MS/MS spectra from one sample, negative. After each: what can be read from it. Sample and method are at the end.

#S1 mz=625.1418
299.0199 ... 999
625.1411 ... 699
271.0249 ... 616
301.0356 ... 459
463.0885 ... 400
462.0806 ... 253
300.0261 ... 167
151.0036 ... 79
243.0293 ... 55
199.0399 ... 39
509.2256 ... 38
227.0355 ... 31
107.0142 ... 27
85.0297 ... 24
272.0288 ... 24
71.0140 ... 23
[M-H]- of C27H30O17; a weak lead is q-Gal-glu, O=c1c(OC2OC(CO)C(O)C(O)C2O)c(-c2ccc(O)c(O)c2)oc2cc(OC3OC(CO)C(O)C(O)C3O)cc(O)c12 or something close to it. Class: Flavonoids. (p = 0.65). CE 27.5.
Peak formulas, by exact mass: 243.0293 C13H7O5-; 301.0356 C15H9O7-; 462.0806 C21H18O12-•; 463.0885 C21H19O12- (loss of C6H10O5); 625.1411 C27H29O17- precursor
Chance of each structure for C27H30O17 [M-H]-: q-Gal-glu, O=c1c(OC2OC(CO)C(O)C(O)C2O)c(-c2ccc(O)c(O)c2)oc2cc(OC3OC(CO)C(O)C(O)C3O)cc(O)c12, p=0.65; COC1OC(Oc2cc(O)c3c(=O)c(OC4OC(CO)C(O)C(O)C4O)c(-c4ccc(O)c(O)c4)oc3c2)C(O)C(O)C1O, p=0.04; something else, p=0.31

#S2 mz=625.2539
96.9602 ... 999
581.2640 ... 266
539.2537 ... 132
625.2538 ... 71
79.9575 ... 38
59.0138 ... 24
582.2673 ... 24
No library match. Formula candidates: C27H45O14S- 0.62. Under C27H45O14S-: fragment formulas: 581.2640 C26H45O12S-, 539.2537 C24H43O11S-, 96.9602 HO4S-. Precursor loses CO2 to 581.2640, C3H2O3 to 539.2537. CE 27.5.

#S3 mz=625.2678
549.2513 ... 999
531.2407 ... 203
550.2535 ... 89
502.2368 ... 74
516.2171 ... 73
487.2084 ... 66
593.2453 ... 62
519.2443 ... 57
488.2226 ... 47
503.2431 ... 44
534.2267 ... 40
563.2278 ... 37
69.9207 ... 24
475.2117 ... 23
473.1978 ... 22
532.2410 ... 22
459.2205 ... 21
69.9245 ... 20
Best ion formula, uncertain: C35H37N4O7-. (p = 0.51). CE 27.5.
Peak formulas, by exact mass: 534.2267 C29H32N3O7- (loss of C6H5N); 549.2513 C33H33N4O4- (loss of C2H4O3)

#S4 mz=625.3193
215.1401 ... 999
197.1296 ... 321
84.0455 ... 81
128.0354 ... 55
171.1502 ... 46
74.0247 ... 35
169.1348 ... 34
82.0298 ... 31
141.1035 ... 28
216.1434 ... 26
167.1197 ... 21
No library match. Formula candidates: C27H49N2O14- 0.54. Under C27H49N2O14-: assigned ions: 215.1401 C10H19N2O3-, 197.1296 C10H17N2O2-, 171.1502 C9H19N2O-, 128.0354 C5H6NO3-, 84.0455 C4H6NO-. CE 27.5.

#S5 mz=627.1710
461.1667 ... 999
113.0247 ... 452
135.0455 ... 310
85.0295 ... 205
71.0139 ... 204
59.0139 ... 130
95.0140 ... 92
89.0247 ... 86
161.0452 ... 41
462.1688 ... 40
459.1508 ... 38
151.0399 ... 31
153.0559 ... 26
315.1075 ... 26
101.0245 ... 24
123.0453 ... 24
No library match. Formula candidates: C31H31O14- 0.63; C35H33O7P2- 0.24. Top candidate: [M-H]- of C31H32O14. Under C31H31O14-: assigned ions: 161.0452 C6H9O5-, 135.0455 C8H7O2-, 113.0247 C5H5O3-, 95.0140 C5H3O2-, 89.0247 C3H5O3-, 85.0295 C4H5O2-, 71.0139 C3H3O2-, 59.0139 C2H3O2-. CE 27.5.

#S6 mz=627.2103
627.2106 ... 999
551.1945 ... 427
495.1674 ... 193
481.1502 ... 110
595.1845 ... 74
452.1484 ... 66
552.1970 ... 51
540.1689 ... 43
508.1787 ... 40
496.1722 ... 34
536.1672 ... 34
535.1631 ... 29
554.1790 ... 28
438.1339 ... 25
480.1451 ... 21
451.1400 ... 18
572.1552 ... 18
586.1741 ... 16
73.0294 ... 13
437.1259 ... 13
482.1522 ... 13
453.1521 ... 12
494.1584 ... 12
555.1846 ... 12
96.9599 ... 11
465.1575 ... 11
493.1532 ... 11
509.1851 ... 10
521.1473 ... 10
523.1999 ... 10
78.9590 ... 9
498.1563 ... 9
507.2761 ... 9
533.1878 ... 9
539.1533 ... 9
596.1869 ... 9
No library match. Formula: undetermined. Precursor loses CH4O to 595.1845, C5H8O4 to 495.1674. CE 27.5.

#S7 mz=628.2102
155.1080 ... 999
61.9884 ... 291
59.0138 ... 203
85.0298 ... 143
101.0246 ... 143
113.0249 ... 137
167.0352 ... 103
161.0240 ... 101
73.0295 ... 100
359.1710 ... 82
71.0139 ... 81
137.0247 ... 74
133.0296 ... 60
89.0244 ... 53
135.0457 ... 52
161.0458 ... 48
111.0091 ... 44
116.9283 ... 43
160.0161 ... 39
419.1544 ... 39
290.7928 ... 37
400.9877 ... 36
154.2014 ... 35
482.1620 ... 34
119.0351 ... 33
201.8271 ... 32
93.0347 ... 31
Best ion formula, uncertain: C24H38NO18-. (p = 0.58). CE 27.5.
Peak formulas, by exact mass: 59.0138 C2H3O2-; 71.0139 C3H3O2-; 73.0295 C3H5O2-; 85.0298 C4H5O2-; 89.0244 C3H5O3-; 101.0246 C4H5O3-; 111.0091 C5H3O3-; 113.0249 C5H5O3-; 133.0296 C8H5O2-; 135.0457 C8H7O2-; 137.0247 C7H5O3-; 155.1080 C9H15O2-; 161.0240 C9H5O3-; 161.0458 C6H9O5-; 167.0352 C8H7O4-; 359.1710 C17H27O8-

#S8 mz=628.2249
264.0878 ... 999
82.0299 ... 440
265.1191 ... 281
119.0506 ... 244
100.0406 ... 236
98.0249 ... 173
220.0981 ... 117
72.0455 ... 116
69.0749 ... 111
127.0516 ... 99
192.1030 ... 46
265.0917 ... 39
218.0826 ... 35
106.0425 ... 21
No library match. Formula: undetermined. Low-mass fragments fit 127.0516 C5H7N2O2-, 100.0406 C4H6NO2-, 98.0249 C4H4NO2-, 82.0299 C4H4NO-, 72.0455 C3H6NO-. CE 27.5.

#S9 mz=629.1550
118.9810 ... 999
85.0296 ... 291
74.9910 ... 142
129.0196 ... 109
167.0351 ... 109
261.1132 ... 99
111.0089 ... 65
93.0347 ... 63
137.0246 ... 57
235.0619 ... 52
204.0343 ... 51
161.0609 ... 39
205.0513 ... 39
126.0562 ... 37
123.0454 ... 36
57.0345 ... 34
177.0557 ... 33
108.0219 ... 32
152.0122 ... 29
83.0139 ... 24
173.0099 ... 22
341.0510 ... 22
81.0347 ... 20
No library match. Formula: undetermined. Low-mass fragments fit 129.0196 C5H5O4-, 111.0089 C5H3O3-, 93.0347 C6H5O-, 85.0296 C4H5O2-. CE 27.5.

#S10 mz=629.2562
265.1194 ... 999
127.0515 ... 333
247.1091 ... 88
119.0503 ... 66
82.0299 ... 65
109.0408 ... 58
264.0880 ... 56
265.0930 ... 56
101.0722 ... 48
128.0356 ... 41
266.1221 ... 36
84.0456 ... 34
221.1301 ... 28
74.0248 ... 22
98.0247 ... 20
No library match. Formula candidates: C28H41N2O14- 0.76. Top candidate: [M-H]- of C28H42N2O14. Under C28H41N2O14-: fragments: 265.1194 C13H17N2O4-, 265.0930 C10H17O8-, 264.0880 C13H14NO5-, 247.1091 C13H15N2O3-, 128.0356 C5H6NO3-, 127.0515 C5H7N2O2-, 119.0503 C8H7O-, 109.0408 C5H5N2O-, 101.0722 C4H9N2O-, 82.0299 C4H4NO-. CE 27.5.

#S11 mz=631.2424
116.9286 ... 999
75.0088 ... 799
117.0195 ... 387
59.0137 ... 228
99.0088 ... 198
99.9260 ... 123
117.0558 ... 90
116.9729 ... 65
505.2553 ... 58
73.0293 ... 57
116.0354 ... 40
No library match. Formula: undetermined. Low-mass fragments fit 117.0558 C5H9O3-, 117.0195 C4H5O4-, 99.0088 C4H3O3-, 75.0088 C2H3O3-, 73.0293 C3H5O2-, 59.0137 C2H3O2-. CE 27.5.

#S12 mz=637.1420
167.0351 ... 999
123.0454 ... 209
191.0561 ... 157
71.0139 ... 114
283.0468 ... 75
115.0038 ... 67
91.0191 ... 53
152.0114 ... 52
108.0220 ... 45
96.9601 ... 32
Likely formula C28H30O17 ([M-H]-, ion C28H29O17-). (p = 0.75). CE 27.5.
Peak formulas, by exact mass: 71.0139 C3H3O2-; 115.0038 C4H3O4-; 123.0454 C7H7O2-; 167.0351 C8H7O4-; 191.0561 C7H11O6-; 283.0468 C12H11O8-

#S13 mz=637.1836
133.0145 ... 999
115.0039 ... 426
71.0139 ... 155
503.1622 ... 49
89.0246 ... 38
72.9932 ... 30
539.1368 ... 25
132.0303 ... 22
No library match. Formula candidates: C22H37O21- 0.89. Under C22H37O21-: fragments: 503.1622 C18H31O16-, 133.0145 C4H5O5-, 115.0039 C4H3O4-, 71.0139 C3H3O2-. CE 27.5.

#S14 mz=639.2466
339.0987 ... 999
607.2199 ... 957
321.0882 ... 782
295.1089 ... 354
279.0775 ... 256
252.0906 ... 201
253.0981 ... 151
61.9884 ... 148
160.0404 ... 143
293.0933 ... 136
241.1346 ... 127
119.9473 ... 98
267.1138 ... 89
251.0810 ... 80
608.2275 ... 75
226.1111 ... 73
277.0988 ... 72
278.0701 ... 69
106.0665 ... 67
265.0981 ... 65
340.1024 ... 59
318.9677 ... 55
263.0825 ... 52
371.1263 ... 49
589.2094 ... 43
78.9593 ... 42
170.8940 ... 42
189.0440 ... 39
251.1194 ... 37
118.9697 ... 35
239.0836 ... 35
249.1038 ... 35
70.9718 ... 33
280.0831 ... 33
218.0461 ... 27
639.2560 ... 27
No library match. Formula: undetermined. Precursor loses CH4O to 607.2199. Low-mass fragments fit 106.0665 C7H8N-. CE 27.5.

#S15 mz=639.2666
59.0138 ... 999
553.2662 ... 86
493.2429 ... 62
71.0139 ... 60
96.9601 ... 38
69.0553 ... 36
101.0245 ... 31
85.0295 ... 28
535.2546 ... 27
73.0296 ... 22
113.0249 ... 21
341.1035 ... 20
Best ion formula, uncertain: C31H43O14-. (p = 0.78). CE 27.5.
Peak formulas, by exact mass: 59.0138 C2H3O2-; 71.0139 C3H3O2-; 553.2662 C28H41O11- (loss of C3H2O3)

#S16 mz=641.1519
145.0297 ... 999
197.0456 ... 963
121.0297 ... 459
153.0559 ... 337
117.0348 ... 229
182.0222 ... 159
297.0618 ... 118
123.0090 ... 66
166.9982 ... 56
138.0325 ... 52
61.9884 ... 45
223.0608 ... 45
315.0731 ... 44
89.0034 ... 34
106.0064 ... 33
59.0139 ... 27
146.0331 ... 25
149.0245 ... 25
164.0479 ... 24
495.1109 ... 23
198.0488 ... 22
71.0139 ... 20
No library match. Formula candidates: C31H29O15- 0.90. Top candidate: [M-H]- of C31H30O15. Under C31H29O15-: fragment formulas: 315.0731 C13H15O9-, 297.0618 C13H13O8-, 223.0608 C11H11O5-, 197.0456 C9H9O5-, 153.0559 C8H9O3-, 145.0297 C9H5O2-, 121.0297 C7H5O2-, 117.0348 C8H5O-. CE 27.5.

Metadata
Source given for the study: Leonurus japonicus
Acquired on: Q Exactive
Project: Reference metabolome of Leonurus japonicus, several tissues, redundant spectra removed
